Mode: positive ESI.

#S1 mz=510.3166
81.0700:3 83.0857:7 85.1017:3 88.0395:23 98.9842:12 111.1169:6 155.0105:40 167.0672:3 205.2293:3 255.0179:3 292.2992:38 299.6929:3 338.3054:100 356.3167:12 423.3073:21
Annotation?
Tentatively CCCCCCCCC=CCCCCCCCCNC(COP(=O)(O)OCC(O)CO)C(=O)O or a related isomer (C24H48NO8P, [M+H]+). Class: Glycerophospholipids. Elutes at 5.5 min.
Peak formulas, by exact mass: 83.0857 C6H11+; 88.0395 C3H6NO2+; 98.9842 H4O4P+; 111.1169 C8H15+; 155.0105 C3H8O5P+; 292.2992 C20H38N+; 338.3054 C21H40NO2+; 356.3167 C21H42NO3+
Possible structures for C24H48NO8P [M+H]+ (probability): CCCCCCCCC=CCCCCCCCCNC(COP(=O)(O)OCC(O)CO)C(=O)O, p=0.52; other, p=0.48

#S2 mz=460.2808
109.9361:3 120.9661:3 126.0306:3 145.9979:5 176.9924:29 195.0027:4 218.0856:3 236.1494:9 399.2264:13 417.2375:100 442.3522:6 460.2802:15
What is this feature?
Tentatively the lipid LPE O-16:1 (C21H44NO6P, [M+Na]+). Elutes at 5.0 min.
Peak formulas, by exact mass: 145.9979 C2H6NNaO3P+; 176.9924 C3H7NaO5P+; 195.0027 C3H9NaO6P+; 399.2264 C19H37NaO5P+ (loss of C2H7NO); 417.2375 C19H39NaO6P+ (loss of C2H5N); 460.2802 precursor

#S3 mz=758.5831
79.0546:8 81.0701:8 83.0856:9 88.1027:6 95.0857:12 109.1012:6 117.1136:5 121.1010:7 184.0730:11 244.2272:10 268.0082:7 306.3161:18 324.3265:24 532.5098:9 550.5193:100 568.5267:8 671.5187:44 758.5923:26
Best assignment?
Fragments with one fitting formula: 121.1010 C9H13+, 117.1136 C4H13N4+, 109.1012 C8H13+, 95.0857 C7H11+, 83.0856 C6H11+, 81.0701 C6H9+, 79.0546 C6H7+. Elutes at 9.8 min.

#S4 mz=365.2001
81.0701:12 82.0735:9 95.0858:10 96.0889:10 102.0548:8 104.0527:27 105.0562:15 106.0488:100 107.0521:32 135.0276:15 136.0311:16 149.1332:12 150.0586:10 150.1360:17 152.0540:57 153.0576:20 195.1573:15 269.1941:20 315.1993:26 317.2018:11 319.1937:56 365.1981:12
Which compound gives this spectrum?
Losses from the precursor: CH2O2 to 319.1937. Fragments with one fitting formula: 149.1332 C11H17+, 102.0548 C4H8NO2+, 95.0858 C7H11+, 81.0701 C6H9+. Elutes at 4.3 min.

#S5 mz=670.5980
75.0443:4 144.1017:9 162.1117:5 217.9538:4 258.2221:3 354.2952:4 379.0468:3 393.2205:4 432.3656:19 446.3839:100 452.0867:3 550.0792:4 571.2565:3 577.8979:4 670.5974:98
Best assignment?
Formula candidates: C40H80NO6+ (score 0.87, explains 49%). If C40H80NO6+: fragment formulas: 446.3839 C25H52NO5+, 162.1117 C7H16NO3+. Elutes at 10.0 min.

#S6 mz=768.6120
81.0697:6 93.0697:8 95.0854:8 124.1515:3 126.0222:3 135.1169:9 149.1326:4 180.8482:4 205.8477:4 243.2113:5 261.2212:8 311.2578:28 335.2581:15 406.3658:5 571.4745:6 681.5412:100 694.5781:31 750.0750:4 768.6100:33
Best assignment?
Fragments with one fitting formula: 135.1169 C10H15+, 95.0854 C7H11+, 93.0697 C7H9+, 81.0697 C6H9+. Elutes at 10.1 min.

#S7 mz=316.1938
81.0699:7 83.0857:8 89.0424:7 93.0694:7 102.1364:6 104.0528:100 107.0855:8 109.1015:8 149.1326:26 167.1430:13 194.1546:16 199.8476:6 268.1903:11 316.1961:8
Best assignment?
Ion C16H30NO3S+, likely [M+H]+ of C16H29NO3S; structure open. Elutes at 4.3 min.
Peak formulas, by exact mass: 81.0699 C6H9+; 83.0857 C6H11+; 89.0424 C4H9S+; 93.0694 C7H9+; 104.0528 C4H10NS+; 107.0855 C8H11+; 109.1015 C8H13+; 149.1326 C11H17+; 167.1430 C11H19O+; 194.1546 C12H20NO+; 268.1903 C15H26NO3+ (loss of CH4S); 316.1961 precursor
Possible structures for C16H31NO4S [M+H-H2O]+ (probability): CCCCCCCCC(O)CC(=O)NC(CCSC)C(=O)O (in silico), p=0.07; other, p=0.93

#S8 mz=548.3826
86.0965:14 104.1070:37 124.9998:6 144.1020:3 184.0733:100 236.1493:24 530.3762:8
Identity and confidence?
Fragments with one fitting formula: 104.1070 C5H14NO+, 86.0965 C5H12N+. Elutes at 5.2 min.

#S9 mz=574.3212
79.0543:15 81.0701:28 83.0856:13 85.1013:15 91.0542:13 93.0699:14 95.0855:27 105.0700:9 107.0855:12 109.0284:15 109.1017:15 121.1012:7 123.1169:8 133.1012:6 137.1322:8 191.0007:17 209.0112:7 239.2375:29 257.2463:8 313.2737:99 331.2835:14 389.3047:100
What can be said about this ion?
Formula candidates: C28H48NO11+ (score 0.55, explains 95%). If C28H48NO11+: main product ions: 389.3047 C25H41O3+, 331.2835 C19H39O4+, 313.2737 C19H37O3+, 257.2463 C16H33O2+, 239.2375 C16H31O+, 137.1322 C10H17+, 133.1012 C10H13+, 123.1169 C9H15+, 121.1012 C9H13+, 109.1017 C8H13+, 109.0284 C6H5O2+, 107.0855 C8H11+, 105.0700 C8H9+, 95.0855 C7H11+, 93.0699 C7H9+, 91.0542 C7H7+, 85.1013 C6H13+, 83.0856 C6H11+, 81.0701 C6H9+, 79.0543 C6H7+. Elutes at 4.9 min.

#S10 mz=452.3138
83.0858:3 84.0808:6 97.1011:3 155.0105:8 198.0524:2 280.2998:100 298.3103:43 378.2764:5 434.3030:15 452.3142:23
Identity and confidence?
Tentatively the lipid LPE O-17:1 (C22H46NO6P, [M+H]+). Elutes at 5.3 min.
Peak formulas, by exact mass: 84.0808 C5H10N+; 155.0105 C3H8O5P+; 280.2998 C19H38N+; 298.3103 C19H40NO+; 378.2764 C19H41NO4P+ (loss of C3H6O2); 434.3030 C22H45NO5P+ (loss of H2O); 452.3142 precursor

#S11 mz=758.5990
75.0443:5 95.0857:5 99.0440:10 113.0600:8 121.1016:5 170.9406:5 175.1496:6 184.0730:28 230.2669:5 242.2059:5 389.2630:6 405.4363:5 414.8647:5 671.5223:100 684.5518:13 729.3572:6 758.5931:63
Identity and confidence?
Fragments with one fitting formula: 121.1016 C9H13+, 113.0600 C6H9O2+, 99.0440 C5H7O2+, 75.0443 C3H7O2+. Elutes at 8.2 min.

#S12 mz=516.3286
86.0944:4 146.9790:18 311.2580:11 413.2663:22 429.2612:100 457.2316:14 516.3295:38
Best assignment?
Ion C28H47NNaO6+, likely [M+Na]+ of C28H47NO6; structure open. Class: Steroids and steroid derivatives. Elutes at 4.5 min.
Peak formulas, by exact mass: 146.9790 C3HNO6+•; 311.2580 C19H35O3+; 413.2663 C24H38NaO4+; 429.2612 C24H38NaO5+ (loss of C4H9NO); 516.3295 precursor
Possible structures for C28H47NO6 [M+Na]+ (probability): CC(CCC(=O)N(CCO)CCO)C1CCC2C3C(=O)CC4CC(O)CCC4(C)C3CC(O)C12C (in silico), p=0.12; CCOC(=O)CNC(=O)CCC(C)C1CCC2C3C(O)CC4CC(O)CCC4(C)C3CC(O)C12C, p=0.04; other, p=0.84

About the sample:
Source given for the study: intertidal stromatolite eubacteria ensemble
Acquired on: Q Exactive
Preparation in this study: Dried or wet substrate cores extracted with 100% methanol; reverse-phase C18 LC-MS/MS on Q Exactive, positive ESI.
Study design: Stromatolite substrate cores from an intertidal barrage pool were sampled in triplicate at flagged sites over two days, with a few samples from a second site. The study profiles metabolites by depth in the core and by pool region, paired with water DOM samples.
Extract: methanol (100%)
Material: stromatolite substrate core
Setting: Middle of pool
Time: day 1
Core depth: top
Method: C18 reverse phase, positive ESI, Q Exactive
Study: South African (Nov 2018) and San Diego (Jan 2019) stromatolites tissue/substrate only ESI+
